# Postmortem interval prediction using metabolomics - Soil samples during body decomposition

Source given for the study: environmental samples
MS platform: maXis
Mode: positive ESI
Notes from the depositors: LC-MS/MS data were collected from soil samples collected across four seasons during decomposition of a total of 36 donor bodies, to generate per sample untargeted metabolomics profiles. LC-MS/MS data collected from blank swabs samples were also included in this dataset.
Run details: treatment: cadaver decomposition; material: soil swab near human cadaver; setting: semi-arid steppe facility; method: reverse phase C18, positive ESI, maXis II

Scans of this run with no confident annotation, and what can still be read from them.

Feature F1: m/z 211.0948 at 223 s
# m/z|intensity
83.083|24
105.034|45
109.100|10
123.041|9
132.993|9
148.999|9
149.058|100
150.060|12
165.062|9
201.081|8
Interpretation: [M+H]+ of C11H14O4, probably 2-(2-Hydroxyethoxy)ethyl benzoate, O=C(OCCOCCO)c1ccccc1. Class: Benzene and substituted derivatives. A better scan would help confirm this. (p = 0.70).
Peak assignments: 105.034 C7H5O+ benzoyl; 109.100 C8H13+; 149.058 C9H9O2+ loss of C2H6O2
Chance of each structure for C11H14O4 [M+H]+: 2-(2-Hydroxyethoxy)ethyl benzoate, O=C(OCCOCCO)c1ccccc1: 0.70; none of these: 0.30

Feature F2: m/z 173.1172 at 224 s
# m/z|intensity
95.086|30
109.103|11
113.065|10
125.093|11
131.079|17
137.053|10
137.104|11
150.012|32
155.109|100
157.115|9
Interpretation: The ion is C9H17O3+. A better scan would help confirm this.

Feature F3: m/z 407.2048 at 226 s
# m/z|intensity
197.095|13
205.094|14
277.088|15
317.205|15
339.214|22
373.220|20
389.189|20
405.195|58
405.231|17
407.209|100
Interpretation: Neutral losses: H2S to 373.220. Formula: undetermined. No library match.

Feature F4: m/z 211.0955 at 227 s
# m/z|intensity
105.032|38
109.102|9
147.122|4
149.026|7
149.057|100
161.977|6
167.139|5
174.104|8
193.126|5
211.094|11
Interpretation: The ion is C11H15O4+. A better scan would help confirm this. Some main peaks are unassigned, so the spectrum may be mixed.

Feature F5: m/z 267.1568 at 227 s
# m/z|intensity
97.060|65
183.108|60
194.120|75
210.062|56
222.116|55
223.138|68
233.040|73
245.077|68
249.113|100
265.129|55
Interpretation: Ion formula probably C15H23O4+. A better scan would help confirm this. Some main peaks are unassigned, so the spectrum may be mixed.

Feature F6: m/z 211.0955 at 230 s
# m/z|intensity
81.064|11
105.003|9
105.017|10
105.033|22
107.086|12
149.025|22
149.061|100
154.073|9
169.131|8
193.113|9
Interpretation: [M+H]+ of C11H14O4, probably 2-(2-Hydroxyethoxy)ethyl benzoate, O=C(OCCOCCO)c1ccccc1. Class: Benzene and substituted derivatives. A better scan would help confirm this. (p = 0.71).
Peak assignments: 105.017 C3H5O4+; 105.033 C7H5O+ benzoyl; 107.086 C8H11+; 149.025 C8H5O3+ loss of C3H10O; 149.061 C9H9O2+ loss of C2H6O2
Chance of each structure for C11H14O4 [M+H]+: 2-(2-Hydroxyethoxy)ethyl benzoate, O=C(OCCOCCO)c1ccccc1: 0.71; none of these: 0.29

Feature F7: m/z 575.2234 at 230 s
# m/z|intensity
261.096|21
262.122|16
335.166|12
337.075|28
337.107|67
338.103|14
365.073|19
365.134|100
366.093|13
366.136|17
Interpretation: Ion C31H36NaO9+, likely [M+Na]+ of C31H36O9; structure open. A better scan would help confirm this. (p = 0.74)

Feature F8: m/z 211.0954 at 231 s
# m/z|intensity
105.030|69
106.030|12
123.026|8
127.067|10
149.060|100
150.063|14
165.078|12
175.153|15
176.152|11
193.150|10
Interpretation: The ion is C11H15O4+. A better scan would help confirm this.

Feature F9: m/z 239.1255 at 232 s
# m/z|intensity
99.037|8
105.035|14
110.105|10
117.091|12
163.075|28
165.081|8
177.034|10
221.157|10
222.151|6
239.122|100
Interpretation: Candidate ion formulas, none certain: C13H19O4+ (score 0.23, explains 40%). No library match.

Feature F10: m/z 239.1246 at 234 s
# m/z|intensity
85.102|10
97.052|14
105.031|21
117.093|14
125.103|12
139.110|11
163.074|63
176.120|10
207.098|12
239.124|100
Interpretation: Neutral losses: CH4O to 207.098. Fragments with one fitting formula: 85.102 C6H13+. Formula: undetermined. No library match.

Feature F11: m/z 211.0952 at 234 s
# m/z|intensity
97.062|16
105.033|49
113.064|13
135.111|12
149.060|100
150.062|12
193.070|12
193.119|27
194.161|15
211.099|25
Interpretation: [M+H]+ of C11H14O4, probably 2-(2-Hydroxyethoxy)ethyl benzoate, O=C(OCCOCCO)c1ccccc1. A better scan would help confirm this. (p = 0.71).
Peak assignments: 105.033 C7H5O+ benzoyl; 149.060 C9H9O2+ loss of C2H6O2; 211.099 C11H15O4+ precursor
Chance of each structure for C11H14O4 [M+H]+: 2-(2-Hydroxyethoxy)ethyl benzoate, O=C(OCCOCCO)c1ccccc1: 0.71; none of these: 0.29

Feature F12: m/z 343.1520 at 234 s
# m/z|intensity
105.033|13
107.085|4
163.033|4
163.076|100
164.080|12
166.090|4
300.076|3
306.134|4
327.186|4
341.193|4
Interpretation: Tentatively Di(propylene glycol) dibenzoate, CC(COCC(C)OC(=O)c1ccccc1)OC(=O)c1ccccc1 (C20H22O5, [M+H]+). A better scan would help confirm this. (p = 0.50).
Peak assignments: 105.033 C7H5O+; 163.076 C10H11O2+
Chance of each structure for C20H22O5 [M+H]+: Di(propylene glycol) dibenzoate, CC(COCC(C)OC(=O)c1ccccc1)OC(=O)c1ccccc1: 0.50; 2-(2-benzoyloxypropoxy)propyl benzoate, CC(COC(=O)c1ccccc1)OCC(C)OC(=O)c1ccccc1: 0.06; 3-(3-benzoyloxypropoxy)propyl benzoate, O=C(OCCCOCCCOC(=O)c1ccccc1)c1ccccc1: 0.05; none of these: 0.39

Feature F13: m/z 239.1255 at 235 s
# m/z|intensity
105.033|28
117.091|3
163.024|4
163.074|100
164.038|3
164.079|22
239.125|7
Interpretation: Ion C13H19O4+, likely [M+H]+ of C13H18O4; structure open. Class: Benzene and substituted derivatives. A better scan would help confirm this. (p = 0.93).
Peak assignments: 105.033 C7H5O+; 163.074 C10H11O2+ loss of C3H8O2
Chance of each structure for C13H18O4 [M+H]+: 1-(2-hydroxypropoxy)propan-2-yl benzoate, CC(O)COCC(C)OC(=O)c1ccccc1: 0.17; 1-(1-hydroxypropan-2-yloxy)propan-2-yl benzoate, CC(CO)OCC(C)OC(=O)c1ccccc1: 0.08; 2-(2-hydroxypropoxy)propyl benzoate, CC(O)COC(C)COC(=O)c1ccccc1: 0.08; 3-(3-hydroxypropoxy)propyl benzoate, O=C(OCCCOCCCO)c1ccccc1: 0.05; 2-(1-hydroxypropan-2-yloxy)propyl benzoate, CC(CO)OC(C)COC(=O)c1ccccc1: 0.04; none of these: 0.58

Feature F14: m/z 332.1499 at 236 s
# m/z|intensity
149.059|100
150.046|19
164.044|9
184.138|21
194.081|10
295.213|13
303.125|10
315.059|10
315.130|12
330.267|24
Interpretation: [M+NH4]+ of C18H18O5, probably Diethylene glycol dibenzoate, O=C(OCCOCCOC(=O)c1ccccc1)c1ccccc1. A better scan would help confirm this. (p = 0.73).
Peak assignments: 149.059 C9H9O2+; 194.081 C10H12NO3+; 303.125 C17H19O5+ loss of CH3N
Chance of each structure for C18H18O5 [M+NH4]+: Diethylene glycol dibenzoate, O=C(OCCOCCOC(=O)c1ccccc1)c1ccccc1: 0.73; none of these: 0.27

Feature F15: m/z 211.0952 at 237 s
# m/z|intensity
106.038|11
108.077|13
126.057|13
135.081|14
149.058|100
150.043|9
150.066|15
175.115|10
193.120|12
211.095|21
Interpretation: Ion formula probably C11H15O4+. (p = 0.81).
Peak assignments: 135.081 C9H11O+ loss of C2H4O3; 149.058 C9H9O2+ loss of C2H6O2; 211.095 C11H15O4+ precursor
Chance of each structure for C11H14O4 [M+H]+: 2-(2-Hydroxyethoxy)ethyl benzoate, O=C(OCCOCCO)c1ccccc1: 0.37; none of these: 0.63

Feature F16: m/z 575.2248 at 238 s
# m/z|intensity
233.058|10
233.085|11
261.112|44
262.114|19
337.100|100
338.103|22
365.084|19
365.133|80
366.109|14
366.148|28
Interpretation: Ion C31H36NaO9+, likely [M+Na]+ of C31H36O9; structure open. A better scan would help confirm this. (p = 0.73).
Peak assignments: 365.133 C20H22NaO5+

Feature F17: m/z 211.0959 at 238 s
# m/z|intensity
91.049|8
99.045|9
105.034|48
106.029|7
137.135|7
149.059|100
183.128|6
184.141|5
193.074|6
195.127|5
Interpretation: [M+H]+ of C11H14O4, probably 2-(2-Hydroxyethoxy)ethyl benzoate, O=C(OCCOCCO)c1ccccc1. Class: Benzene and substituted derivatives. (p = 0.73).
Peak assignments: 99.045 C5H7O2+; 105.034 C7H5O+ benzoyl; 149.059 C9H9O2+ loss of C2H6O2
Chance of each structure for C11H14O4 [M+H]+: 2-(2-Hydroxyethoxy)ethyl benzoate, O=C(OCCOCCO)c1ccccc1: 0.73; none of these: 0.27

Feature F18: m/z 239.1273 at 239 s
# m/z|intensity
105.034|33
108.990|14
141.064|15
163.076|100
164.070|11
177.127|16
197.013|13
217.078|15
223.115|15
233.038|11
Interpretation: Ion C13H19O4+, likely [M+H]+ of C13H18O4; structure open. Class: Benzene and substituted derivatives. A better scan would help confirm this. (p = 0.93).
Peak assignments: 105.034 C7H5O+; 163.076 C10H11O2+ loss of C3H8O2; 177.127 C12H17O+ loss of CH2O3
Chance of each structure for C13H18O4 [M+H]+: 1-(2-hydroxypropoxy)propan-2-yl benzoate, CC(O)COCC(C)OC(=O)c1ccccc1: 0.30; 3-(3-hydroxypropoxy)propyl benzoate, O=C(OCCCOCCCO)c1ccccc1: 0.11; 2-(2-hydroxypropoxy)propyl benzoate, CC(O)COC(C)COC(=O)c1ccccc1: 0.05; 1-(1-hydroxypropan-2-yloxy)propan-2-yl benzoate, CC(CO)OCC(C)OC(=O)c1ccccc1: 0.05; 2-(1-hydroxypropan-2-yloxy)propyl benzoate, CC(CO)OC(C)COC(=O)c1ccccc1: 0.03; none of these: 0.46

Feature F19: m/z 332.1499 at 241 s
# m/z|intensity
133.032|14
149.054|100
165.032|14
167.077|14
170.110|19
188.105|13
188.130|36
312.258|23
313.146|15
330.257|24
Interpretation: Ion formula probably C18H22NO5+. A better scan would help confirm this. Some main peaks are unassigned, so the spectrum may be mixed.

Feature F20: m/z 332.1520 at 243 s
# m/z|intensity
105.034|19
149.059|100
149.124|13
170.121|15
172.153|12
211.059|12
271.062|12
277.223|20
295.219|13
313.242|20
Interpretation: [M+NH4]+ of C18H18O5, probably Diethylene glycol dibenzoate, O=C(OCCOCCOC(=O)c1ccccc1)c1ccccc1. Class: Benzene and substituted derivatives. A better scan would help confirm this. (p = 0.80).
Peak assignments: 105.034 C7H5O+ benzoyl; 149.059 C9H9O2+; 211.059 C10H11O5+
Chance of each structure for C18H18O5 [M+NH4]+: Diethylene glycol dibenzoate, O=C(OCCOCCOC(=O)c1ccccc1)c1ccccc1: 0.80; none of these: 0.20

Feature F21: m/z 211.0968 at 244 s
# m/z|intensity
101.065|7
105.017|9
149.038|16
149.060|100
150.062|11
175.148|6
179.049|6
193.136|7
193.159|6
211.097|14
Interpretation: [M+H]+ of C11H14O4, probably 2-(2-Hydroxyethoxy)ethyl benzoate, O=C(OCCOCCO)c1ccccc1. A better scan would help confirm this. (p = 0.76).
Peak assignments: 105.017 C3H5O4+; 149.060 C9H9O2+ loss of C2H6O2; 211.097 C11H15O4+ precursor
Chance of each structure for C11H14O4 [M+H]+: 2-(2-Hydroxyethoxy)ethyl benzoate, O=C(OCCOCCO)c1ccccc1: 0.76; none of these: 0.24

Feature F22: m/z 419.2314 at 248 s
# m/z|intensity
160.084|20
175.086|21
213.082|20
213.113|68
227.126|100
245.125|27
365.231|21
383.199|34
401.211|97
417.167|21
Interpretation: Ion formula probably C20H35O9+. A better scan would help confirm this. Some main peaks are unassigned, so the spectrum may be mixed.

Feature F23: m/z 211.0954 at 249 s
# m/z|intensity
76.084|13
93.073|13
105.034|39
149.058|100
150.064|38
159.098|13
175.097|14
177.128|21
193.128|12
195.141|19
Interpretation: The ion is C11H15O4+. A better scan would help confirm this.

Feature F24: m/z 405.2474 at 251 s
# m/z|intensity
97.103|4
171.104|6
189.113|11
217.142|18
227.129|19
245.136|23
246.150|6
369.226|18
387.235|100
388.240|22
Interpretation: Ion formula probably C20H37O8+.
Peak assignments: 189.113 C9H17O4+; 217.142 C11H21O4+; 227.129 C12H19O4+; 245.136 C12H21O5+; 369.226 C20H33O6+ loss of 2 H2O; 387.235 C20H35O7+ loss of H2O

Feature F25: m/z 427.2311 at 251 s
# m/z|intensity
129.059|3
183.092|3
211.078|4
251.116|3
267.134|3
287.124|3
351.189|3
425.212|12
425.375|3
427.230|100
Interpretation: The ion is C20H36NaO8+. Another ion of the same compound would help confirm this.

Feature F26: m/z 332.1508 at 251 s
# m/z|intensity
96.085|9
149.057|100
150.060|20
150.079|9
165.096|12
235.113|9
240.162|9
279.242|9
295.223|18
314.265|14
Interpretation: Ion formula probably C18H22NO5+. A better scan would help confirm this. Some main peaks are unassigned, so the spectrum may be mixed.

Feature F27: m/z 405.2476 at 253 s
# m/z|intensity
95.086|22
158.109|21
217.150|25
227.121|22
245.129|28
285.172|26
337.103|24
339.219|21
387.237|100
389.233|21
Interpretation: The ion is C20H37O8+. A better scan would help confirm this.

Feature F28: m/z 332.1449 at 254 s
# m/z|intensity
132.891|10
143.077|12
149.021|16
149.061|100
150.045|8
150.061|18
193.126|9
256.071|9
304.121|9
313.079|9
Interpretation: Ion formula probably C18H22NO5+. A better scan would help confirm this. (p = 0.85).
Peak assignments: 149.061 C9H9O2+; 304.121 C16H18NO5+ loss of C2H4
Chance of each structure for C18H18O5 [M+NH4]+: Diethylene glycol dibenzoate, O=C(OCCOCCOC(=O)c1ccccc1)c1ccccc1: 0.29; none of these: 0.71

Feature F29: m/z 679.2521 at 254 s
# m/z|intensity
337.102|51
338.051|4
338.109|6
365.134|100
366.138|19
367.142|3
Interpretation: Candidate ion formulas, none certain: C33H43O15+ (score 0.13, explains 97%). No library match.

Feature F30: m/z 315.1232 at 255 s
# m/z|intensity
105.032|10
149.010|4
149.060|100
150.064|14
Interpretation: [M+H]+ of C18H18O5, probably Diethylene glycol dibenzoate, O=C(OCCOCCOC(=O)c1ccccc1)c1ccccc1. (p = 0.87).
Peak assignments: 149.060 C9H9O2+
Chance of each structure for C18H18O5 [M+H]+: Diethylene glycol dibenzoate, O=C(OCCOCCOC(=O)c1ccccc1)c1ccccc1: 0.87; none of these: 0.13
